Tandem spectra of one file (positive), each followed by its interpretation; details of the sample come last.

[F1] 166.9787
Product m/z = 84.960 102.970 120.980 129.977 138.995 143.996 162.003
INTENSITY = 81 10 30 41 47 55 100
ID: Reads as inorganic or metal-containing ion. A better scan would help confirm this. RT = 99 s

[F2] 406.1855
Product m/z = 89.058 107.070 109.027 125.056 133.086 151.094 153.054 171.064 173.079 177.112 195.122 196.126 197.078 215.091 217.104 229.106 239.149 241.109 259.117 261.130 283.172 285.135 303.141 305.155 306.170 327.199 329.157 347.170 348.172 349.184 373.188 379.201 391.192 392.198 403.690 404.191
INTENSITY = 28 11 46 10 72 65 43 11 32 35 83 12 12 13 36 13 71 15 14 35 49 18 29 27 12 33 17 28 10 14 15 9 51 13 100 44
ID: Fragments with one fitting formula: 107.070 C4H11O3+, 89.058 C4H9O2+. RT = 178 s

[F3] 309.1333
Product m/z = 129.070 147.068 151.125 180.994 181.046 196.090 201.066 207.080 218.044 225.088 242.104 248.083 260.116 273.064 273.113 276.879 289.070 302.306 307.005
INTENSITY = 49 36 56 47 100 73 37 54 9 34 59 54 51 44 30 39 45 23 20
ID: Losses from the precursor: 2 H2O to 273.113, C6H12O6 to 129.070. Fragments with one fitting formula: 151.125 C9H15N2+. RT = 181 s

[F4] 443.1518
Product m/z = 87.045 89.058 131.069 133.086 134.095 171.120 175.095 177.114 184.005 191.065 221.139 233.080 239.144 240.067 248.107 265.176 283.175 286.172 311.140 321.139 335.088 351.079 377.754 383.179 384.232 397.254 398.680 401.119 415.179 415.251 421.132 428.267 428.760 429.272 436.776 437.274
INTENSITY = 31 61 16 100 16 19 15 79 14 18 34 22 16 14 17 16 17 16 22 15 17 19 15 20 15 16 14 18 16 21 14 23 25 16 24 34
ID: Fragments with one fitting formula: 89.058 C4H9O2+, 87.045 C4H7O2+. RT = 199 s

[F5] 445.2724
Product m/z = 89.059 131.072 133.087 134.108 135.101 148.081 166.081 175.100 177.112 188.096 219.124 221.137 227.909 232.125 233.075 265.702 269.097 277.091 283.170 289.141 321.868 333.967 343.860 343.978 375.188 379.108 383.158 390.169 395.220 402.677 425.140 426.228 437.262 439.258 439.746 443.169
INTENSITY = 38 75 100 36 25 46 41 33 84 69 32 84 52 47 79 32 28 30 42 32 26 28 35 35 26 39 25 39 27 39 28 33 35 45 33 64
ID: Fragments with one fitting formula: 135.101 C6H15O3+, 89.059 C4H9O2+. RT = 200 s

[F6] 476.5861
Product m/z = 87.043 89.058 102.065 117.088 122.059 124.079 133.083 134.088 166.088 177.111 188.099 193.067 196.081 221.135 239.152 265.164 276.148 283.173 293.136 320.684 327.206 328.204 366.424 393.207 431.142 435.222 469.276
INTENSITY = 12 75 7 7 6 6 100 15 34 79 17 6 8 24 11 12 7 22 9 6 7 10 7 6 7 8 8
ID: Fragments with one fitting formula: 89.058 C4H9O2+, 87.043 C4H7O2+. RT = 224 s

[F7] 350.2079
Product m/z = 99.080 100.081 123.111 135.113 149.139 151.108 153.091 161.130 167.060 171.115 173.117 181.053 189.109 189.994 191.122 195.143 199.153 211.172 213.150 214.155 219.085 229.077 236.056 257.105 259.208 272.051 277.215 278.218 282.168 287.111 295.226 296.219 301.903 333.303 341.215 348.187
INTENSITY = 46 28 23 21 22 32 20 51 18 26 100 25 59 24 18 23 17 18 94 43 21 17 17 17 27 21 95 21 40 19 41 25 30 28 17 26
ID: Candidate ion formulas, none certain: C18H28N3O4+ (score 0.13, explains 63%). Fragments with one fitting formula: 149.139 C5H17N4O+. RT = 251 s

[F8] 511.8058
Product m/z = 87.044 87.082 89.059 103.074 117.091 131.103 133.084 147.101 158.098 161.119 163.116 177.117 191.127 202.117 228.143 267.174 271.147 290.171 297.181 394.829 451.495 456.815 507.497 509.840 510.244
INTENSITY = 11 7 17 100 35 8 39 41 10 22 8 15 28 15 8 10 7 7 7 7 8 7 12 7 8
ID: Fragments with one fitting formula: 89.059 C4H9O2+, 87.044 C4H7O2+. RT = 268 s

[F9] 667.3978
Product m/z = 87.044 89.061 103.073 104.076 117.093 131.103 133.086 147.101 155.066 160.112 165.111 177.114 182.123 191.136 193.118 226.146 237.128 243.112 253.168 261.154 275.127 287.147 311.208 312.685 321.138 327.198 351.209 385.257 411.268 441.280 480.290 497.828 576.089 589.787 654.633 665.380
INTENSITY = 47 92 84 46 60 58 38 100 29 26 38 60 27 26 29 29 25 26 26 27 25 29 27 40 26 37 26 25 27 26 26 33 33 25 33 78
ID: Fragments with one fitting formula: 117.093 C6H13O2+, 89.061 C4H9O2+, 87.044 C4H7O2+. RT = 275 s

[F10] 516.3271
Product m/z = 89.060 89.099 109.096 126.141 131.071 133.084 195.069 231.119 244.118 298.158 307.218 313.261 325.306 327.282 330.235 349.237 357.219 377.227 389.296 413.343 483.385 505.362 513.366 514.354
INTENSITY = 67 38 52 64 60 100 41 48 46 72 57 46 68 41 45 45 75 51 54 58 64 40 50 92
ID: Tentative composition C30H47NO4P+. Another ion of the same compound would help confirm this. RT = 462 s

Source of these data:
Source: Homo sapiens
Instrument: maXis
This injection: clinical group: healthy; method: C18 reverse phase, ESI positive, maXis; material: facial skin swab; extract: ethanol-water 1:1
Data set: Shiseido skin samples
